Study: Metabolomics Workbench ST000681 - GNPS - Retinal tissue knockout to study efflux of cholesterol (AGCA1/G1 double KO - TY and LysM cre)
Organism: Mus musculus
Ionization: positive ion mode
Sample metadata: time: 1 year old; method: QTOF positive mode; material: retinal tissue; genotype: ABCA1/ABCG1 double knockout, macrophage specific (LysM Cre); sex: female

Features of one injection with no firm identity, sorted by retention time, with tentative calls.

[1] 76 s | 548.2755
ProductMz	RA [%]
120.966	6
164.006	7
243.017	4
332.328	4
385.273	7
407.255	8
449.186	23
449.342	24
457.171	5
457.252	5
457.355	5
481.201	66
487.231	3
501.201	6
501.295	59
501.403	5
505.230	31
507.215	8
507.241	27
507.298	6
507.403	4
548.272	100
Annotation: Ion formula probably C27H44NNaO7P+. This ion alone may not settle the call.

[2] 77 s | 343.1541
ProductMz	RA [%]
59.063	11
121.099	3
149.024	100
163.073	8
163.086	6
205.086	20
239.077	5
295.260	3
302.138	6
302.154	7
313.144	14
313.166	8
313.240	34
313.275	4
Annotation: Ion C20H23O5+, likely [M+H]+ of C20H22O5; structure open. Confidence 0.86.
Peak assignments: 313.144 C19H21O4+ loss of CH2O | 205.086 C12H13O3+ loss of C8H10O2 | 149.024 C8H5O3+ loss of C12H18O2

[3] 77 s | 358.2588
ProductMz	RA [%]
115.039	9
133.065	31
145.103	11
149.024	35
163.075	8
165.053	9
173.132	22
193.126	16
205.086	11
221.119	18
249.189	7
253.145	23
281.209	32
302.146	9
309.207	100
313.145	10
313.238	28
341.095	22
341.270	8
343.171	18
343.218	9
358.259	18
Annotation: Losses from the precursor: CH3NO to 313.238. Low-mass fragments fit 115.039 C5H7O3+.

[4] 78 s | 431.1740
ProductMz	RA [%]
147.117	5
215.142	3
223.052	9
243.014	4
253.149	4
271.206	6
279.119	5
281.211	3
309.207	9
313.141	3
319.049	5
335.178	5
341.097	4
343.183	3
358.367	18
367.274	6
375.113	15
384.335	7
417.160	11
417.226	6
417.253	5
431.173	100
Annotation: Losses from the precursor: C4H8 to 375.113. Low-mass fragments fit 147.117 C11H15+.

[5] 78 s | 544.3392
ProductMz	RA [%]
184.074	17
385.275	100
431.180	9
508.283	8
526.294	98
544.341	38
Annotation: Likely the lipid LPC 20:4 (C28H50NO7P, [M+H]+). Confidence 0.71.
Peak assignments: 544.341 precursor | 184.074 C5H15NO4P+

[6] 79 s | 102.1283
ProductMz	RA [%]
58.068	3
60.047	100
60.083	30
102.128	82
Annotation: Ion formula probably C6H16N+. Some main peaks are unassigned, so the spectrum may be mixed.

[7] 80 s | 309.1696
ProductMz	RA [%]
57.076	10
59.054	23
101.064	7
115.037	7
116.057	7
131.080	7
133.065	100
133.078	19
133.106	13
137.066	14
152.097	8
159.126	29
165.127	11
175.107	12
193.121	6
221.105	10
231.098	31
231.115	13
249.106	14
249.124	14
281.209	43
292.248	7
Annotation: Ion formula probably C17H25O5+. A better scan would help confirm this.

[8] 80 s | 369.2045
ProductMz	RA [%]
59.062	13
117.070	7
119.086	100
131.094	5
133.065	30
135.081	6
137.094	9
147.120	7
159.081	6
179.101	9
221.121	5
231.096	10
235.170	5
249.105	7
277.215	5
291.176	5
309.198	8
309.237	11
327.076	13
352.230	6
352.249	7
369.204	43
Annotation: Low-mass fragments fit 135.081 C9H11O+, 119.086 C9H11+, 117.070 C9H9+.

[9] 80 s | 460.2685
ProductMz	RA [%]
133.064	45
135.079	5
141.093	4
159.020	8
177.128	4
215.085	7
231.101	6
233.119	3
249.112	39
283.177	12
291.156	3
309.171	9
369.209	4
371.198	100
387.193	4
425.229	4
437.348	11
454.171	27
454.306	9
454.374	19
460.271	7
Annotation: Ion formula probably C26H38NO6+. A better scan would help confirm this.

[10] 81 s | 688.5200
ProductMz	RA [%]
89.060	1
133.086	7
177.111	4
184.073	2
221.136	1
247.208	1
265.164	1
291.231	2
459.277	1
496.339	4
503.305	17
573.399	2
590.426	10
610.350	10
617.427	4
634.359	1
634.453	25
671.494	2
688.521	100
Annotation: Ion formula probably C34H74NO12+.

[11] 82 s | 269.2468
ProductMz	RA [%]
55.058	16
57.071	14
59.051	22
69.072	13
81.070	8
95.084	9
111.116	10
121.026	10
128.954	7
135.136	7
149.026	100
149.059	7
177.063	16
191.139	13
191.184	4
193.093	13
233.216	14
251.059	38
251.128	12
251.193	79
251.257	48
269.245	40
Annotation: Ion formula probably C17H33O2+. Some main peaks are unassigned, so the spectrum may be mixed.

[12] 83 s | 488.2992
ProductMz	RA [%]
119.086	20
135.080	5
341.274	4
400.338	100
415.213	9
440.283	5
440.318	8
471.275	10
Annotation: Losses from the precursor: NH3 to 471.275. Low-mass fragments fit 119.086 C9H11+.

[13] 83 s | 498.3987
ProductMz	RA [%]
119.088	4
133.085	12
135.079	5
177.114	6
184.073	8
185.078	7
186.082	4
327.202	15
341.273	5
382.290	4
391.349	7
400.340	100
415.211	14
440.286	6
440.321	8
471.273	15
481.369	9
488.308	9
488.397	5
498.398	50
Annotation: Ion formula probably C25H56NO8+. This spectrum alone may not be enough to confirm it. Confidence 0.59.
Peak assignments: 498.398 precursor | 440.321 C21H46NO8+ loss of C4H10 | 400.340 C23H46NO4+ loss of C2H10O4 | 327.202 C14H31O8+ loss of C11H25N | 177.114 C8H17O4+ | 133.085 C6H13O3+

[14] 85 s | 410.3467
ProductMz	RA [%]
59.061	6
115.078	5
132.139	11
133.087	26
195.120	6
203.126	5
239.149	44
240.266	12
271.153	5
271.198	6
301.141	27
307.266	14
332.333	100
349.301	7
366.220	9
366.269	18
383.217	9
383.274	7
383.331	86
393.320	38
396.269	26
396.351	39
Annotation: Ion C21H48NO6+, likely [M+NH4]+ of C21H44O6; structure open. Some main peaks are unassigned, so the spectrum may be mixed.

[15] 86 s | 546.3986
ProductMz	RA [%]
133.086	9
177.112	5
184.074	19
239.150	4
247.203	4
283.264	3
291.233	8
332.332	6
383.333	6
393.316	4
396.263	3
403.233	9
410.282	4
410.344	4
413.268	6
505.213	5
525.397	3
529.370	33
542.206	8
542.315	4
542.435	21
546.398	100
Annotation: Unassigned.

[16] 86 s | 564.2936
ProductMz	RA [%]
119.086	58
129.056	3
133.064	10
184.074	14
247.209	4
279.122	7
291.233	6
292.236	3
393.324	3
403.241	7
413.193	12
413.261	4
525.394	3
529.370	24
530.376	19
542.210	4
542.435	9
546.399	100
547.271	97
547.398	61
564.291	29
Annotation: Losses from the precursor: NH3 to 547.271. Low-mass fragments fit 119.086 C9H11+.

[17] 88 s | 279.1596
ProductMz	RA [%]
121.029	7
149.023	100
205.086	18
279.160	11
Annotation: Tentatively Dibutyl phthalate, CCCCOC(=O)c1ccccc1C(=O)OCCCC or a related isomer (C16H22O4, [M+H]+). Confidence 0.52.
Ranked candidates for C16H22O4 [M+H]+: 0.41 Dibutyl phthalate, CCCCOC(=O)c1ccccc1C(=O)OCCCC | 0.07 Butyl isobutyl phthalate, CCCCOC(=O)c1ccccc1C(=O)OCC(C)C | 0.06 Octyl hydrogen phthalate, CCCCCCCCOC(=O)c1ccccc1C(=O)O | 0.46 not listed
Peak assignments: 279.160 precursor | 205.086 C12H13O3+ loss of C4H10O | 149.023 C8H5O3+ loss of C8H18O | 121.029 C7H5O2+ loss of C9H18O2

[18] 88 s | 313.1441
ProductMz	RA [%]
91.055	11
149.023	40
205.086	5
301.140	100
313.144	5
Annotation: Composition C19H21O4+; not identified further. A better scan would help confirm this.

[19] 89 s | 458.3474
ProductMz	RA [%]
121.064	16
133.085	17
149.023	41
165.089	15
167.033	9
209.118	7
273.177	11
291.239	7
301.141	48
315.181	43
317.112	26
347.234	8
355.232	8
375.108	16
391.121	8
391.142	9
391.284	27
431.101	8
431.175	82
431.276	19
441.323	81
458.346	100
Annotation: Composition C25H48NO6+; not identified further. A better scan would help confirm this.

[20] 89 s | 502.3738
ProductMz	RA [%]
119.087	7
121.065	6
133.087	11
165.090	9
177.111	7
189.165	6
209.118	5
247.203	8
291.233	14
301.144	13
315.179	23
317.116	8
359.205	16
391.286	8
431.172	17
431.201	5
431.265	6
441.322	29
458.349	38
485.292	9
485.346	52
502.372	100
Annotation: Ion formula probably C27H52NO7+. Confidence 0.51.
Peak assignments: 502.372 precursor | 485.346 C27H49O7+ loss of NH3 | 458.349 C25H48NO6+ loss of C2H4O | 441.322 C25H45O6+ loss of C2H7NO | 391.286 C24H39O4+ loss of C3H13NO3 | 359.205 C18H31O7+ loss of C9H21N | 315.179 C16H27O6+ loss of C11H25NO | 209.118 C12H17O3+ | 189.165 C14H21+ | 121.065 C8H9O+ | 119.087 C9H11+

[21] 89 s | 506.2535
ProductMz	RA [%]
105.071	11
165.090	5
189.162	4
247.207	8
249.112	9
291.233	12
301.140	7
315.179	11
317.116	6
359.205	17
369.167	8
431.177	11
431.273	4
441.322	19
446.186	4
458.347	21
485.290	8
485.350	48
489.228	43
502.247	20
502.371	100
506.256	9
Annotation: Losses from the precursor: NH3 to 489.228. Low-mass fragments fit 105.071 C8H9+.

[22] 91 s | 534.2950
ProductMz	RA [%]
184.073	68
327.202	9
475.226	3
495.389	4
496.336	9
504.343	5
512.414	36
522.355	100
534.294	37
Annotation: Ion formula probably C24H50KNO7P+. Some main peaks are unassigned, so the spectrum may be mixed.
